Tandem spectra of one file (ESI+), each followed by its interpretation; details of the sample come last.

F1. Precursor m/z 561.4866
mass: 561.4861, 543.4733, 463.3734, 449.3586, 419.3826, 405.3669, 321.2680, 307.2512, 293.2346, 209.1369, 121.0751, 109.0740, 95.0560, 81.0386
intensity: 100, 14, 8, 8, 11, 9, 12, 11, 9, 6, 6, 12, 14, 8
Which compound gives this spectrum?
No annotation. Retention time: 317 s.

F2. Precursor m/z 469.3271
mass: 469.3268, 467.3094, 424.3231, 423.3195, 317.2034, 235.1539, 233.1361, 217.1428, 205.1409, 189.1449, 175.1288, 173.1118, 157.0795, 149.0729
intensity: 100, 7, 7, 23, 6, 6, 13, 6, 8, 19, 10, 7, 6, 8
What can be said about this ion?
No confident match or formula. Retention time: 321 s.

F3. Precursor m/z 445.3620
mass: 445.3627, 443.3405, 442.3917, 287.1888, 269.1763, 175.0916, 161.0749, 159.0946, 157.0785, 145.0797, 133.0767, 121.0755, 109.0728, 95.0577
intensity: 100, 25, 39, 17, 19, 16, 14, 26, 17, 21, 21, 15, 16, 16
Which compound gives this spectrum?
Low-mass fragments fit 121.0755 C7H9N2+. Retention time: 338 s.

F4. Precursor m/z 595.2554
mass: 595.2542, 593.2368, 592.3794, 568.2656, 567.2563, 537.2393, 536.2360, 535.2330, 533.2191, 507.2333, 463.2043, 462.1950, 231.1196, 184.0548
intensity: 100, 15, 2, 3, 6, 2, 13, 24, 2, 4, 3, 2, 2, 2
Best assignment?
Precursor loses C2H4O2 to 535.2330. Best ion formula, uncertain: C34H35N4O6+. A better scan would help confirm this. Retention time: 342 s.

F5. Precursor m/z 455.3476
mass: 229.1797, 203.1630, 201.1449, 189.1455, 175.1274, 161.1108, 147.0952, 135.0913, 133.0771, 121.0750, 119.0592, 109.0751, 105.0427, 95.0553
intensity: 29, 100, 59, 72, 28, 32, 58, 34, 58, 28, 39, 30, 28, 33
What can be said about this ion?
Low-mass fragments fit 135.0913 C8H11N2+. Retention time: 348 s.

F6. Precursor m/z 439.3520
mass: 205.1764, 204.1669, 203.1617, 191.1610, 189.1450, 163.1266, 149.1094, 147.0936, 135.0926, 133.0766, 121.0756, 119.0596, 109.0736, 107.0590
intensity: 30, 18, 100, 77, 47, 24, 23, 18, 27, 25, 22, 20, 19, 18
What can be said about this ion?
Low-mass fragments fit 121.0756 C7H9N2+. Retention time: 357 s.

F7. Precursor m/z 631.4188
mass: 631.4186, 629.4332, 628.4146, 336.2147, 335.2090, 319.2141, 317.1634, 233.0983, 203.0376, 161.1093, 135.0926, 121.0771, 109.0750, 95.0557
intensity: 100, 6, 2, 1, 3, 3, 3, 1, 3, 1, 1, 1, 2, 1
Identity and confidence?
Best ion formula, uncertain: C35H60NaO8+. A better scan would help confirm this. Retention time: 369 s.

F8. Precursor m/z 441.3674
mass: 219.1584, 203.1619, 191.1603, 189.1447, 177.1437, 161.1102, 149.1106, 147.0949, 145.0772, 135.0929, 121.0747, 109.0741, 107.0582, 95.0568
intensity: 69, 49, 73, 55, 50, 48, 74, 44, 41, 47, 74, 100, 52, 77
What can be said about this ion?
Unknown. Retention time: 375 s.

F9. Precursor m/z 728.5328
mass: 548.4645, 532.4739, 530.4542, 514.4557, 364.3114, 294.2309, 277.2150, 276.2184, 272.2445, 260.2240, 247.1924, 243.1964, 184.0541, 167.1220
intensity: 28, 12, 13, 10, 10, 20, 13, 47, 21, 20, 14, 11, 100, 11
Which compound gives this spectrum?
No confident match or formula. Retention time: 380 s.

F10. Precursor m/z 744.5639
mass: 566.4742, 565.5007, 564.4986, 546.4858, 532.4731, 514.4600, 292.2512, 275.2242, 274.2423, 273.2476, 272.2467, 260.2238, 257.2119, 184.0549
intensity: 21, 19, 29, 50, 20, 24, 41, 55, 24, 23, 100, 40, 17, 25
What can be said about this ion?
Precursor loses C6H12O6 to 564.4986. Fragment formulas: 564.4986 C35H66NO4+, 532.4731 C34H62NO3+. Best ion formula, uncertain: C41H78NO10+. Retention time: 383 s.

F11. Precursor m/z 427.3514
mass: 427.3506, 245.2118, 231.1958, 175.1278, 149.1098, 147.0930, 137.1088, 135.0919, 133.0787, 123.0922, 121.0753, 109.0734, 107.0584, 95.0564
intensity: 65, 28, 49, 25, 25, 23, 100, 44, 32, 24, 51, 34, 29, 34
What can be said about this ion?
Low-mass fragments fit 135.0919 C8H11N2+. Retention time: 389 s.

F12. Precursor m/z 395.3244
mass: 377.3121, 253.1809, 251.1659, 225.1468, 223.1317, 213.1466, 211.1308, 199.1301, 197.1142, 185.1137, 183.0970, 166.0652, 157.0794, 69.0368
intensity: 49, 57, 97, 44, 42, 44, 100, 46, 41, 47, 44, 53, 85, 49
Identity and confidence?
Precursor loses H2O to 377.3121. Retention time: 393 s.

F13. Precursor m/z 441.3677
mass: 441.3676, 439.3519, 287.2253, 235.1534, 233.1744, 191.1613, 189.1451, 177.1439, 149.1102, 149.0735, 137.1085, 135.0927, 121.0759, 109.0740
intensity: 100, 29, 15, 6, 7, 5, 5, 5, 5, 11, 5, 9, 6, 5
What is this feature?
Low-mass fragments fit 121.0759 C7H9N2+. Retention time: 399 s.

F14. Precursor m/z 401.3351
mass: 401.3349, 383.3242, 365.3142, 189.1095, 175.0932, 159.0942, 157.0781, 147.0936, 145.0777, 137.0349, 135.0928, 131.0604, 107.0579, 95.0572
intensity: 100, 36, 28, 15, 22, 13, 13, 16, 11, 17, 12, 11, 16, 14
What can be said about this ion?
Precursor loses H2O to 383.3242, 2 H2O to 365.3142. Low-mass fragments fit 131.0604 C8H7N2+. Retention time: 401 s.

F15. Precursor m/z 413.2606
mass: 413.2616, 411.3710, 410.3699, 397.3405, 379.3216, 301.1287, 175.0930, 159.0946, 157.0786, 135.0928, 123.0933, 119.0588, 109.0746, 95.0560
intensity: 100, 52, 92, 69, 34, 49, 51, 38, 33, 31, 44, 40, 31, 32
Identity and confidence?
Unassigned. Retention time: 406 s.

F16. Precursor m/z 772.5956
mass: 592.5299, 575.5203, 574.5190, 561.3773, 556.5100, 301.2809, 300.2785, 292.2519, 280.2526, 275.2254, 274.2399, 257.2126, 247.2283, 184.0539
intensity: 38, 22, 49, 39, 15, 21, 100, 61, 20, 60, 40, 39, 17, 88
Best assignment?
Precursor loses C6H12O6 to 592.5299. Retention time: 408 s.

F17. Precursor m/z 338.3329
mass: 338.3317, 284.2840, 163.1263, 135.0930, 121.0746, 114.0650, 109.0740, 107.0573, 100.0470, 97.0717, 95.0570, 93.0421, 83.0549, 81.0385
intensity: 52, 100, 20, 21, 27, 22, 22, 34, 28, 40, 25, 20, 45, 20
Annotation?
No annotation. Retention time: 412 s.

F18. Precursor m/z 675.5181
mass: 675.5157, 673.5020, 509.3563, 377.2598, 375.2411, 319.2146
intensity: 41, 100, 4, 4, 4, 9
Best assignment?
Best ion formula, uncertain: C39H72NaO7+. Retention time: 413 s.

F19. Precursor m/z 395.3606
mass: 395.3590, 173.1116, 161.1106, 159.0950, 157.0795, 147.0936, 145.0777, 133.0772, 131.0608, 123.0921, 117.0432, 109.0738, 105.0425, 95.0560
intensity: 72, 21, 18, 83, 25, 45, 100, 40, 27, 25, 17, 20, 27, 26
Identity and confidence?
Low-mass fragments fit 131.0608 C8H7N2+, 123.0921 C7H11N2+. Retention time: 413 s.

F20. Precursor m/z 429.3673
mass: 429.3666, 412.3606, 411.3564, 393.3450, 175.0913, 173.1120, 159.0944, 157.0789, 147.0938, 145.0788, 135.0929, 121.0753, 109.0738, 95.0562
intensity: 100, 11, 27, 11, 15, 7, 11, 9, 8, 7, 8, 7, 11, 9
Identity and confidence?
Precursor loses H2O to 411.3564, 2 H2O to 393.3450. Retention time: 414 s.

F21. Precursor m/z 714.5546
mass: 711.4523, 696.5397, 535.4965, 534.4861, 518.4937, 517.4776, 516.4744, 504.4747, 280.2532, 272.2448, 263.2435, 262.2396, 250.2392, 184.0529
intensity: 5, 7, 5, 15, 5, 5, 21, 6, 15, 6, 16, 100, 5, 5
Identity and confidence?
Assigned ions: 696.5397 C40H74NO8+, 518.4937 C34H64NO2+. Best ion formula, uncertain: C40H76NO9+. Retention time: 419 s.

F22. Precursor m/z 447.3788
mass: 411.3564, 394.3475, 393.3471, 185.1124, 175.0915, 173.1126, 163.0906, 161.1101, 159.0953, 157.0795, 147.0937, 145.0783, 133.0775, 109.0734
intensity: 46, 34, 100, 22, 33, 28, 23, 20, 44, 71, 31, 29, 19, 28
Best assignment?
Precursor loses 2 H2O to 411.3564, 3 H2O to 393.3471. Retention time: 422 s.

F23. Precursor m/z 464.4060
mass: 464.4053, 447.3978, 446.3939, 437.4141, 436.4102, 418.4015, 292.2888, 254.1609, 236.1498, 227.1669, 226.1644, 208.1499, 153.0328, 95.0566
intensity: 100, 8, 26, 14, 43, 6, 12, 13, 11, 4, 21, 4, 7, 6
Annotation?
Precursor loses H2O to 446.3939, CO to 436.4102. Retention time: 433 s.

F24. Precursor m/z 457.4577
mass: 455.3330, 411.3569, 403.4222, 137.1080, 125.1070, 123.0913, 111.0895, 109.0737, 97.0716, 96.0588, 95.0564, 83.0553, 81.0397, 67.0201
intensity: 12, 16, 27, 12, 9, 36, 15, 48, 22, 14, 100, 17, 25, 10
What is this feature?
Low-mass fragments fit 125.1070 C7H13N2+, 123.0913 C7H11N2+. Retention time: 437 s.

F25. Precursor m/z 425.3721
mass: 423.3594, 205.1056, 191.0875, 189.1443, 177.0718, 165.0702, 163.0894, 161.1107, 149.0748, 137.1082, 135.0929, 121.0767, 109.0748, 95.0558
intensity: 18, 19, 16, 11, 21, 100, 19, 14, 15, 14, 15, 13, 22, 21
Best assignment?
Low-mass fragments fit 165.0702 C13H9+. Retention time: 440 s.

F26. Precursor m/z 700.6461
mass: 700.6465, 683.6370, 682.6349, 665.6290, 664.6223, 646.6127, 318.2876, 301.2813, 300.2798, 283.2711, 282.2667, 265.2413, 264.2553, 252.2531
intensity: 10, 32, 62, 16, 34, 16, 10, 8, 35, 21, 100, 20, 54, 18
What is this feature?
Precursor loses H2O to 682.6349, 2 H2O to 664.6223, 3 H2O to 646.6127. Best ion formula, uncertain: C42H86NO6+. A better scan would help confirm this. Retention time: 445 s.

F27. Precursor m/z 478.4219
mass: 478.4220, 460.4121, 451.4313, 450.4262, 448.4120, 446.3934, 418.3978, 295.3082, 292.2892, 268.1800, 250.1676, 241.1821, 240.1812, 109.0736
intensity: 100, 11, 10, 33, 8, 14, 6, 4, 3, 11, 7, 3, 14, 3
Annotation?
Precursor loses CO to 450.4262. Retention time: 471 s.

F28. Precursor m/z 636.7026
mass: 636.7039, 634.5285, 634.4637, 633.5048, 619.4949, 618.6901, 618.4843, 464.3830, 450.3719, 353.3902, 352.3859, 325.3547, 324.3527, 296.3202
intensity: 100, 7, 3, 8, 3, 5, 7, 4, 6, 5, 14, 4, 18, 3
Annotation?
Precursor loses H2O to 618.6901. Retention time: 478 s.

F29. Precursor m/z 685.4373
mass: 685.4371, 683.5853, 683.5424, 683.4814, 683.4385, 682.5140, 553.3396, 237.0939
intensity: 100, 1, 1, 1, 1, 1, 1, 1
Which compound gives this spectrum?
The ion is C42H63NaO4P+. This ion alone may not settle the call. Retention time: 495 s.

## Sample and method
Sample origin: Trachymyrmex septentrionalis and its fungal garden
Mass spectrometer: impact HD
Latitude and longitude as deposited: 39.87 N, 74.53 W
Extract: dichloromethane:methanol 2:1
Material: fungus garden
Project: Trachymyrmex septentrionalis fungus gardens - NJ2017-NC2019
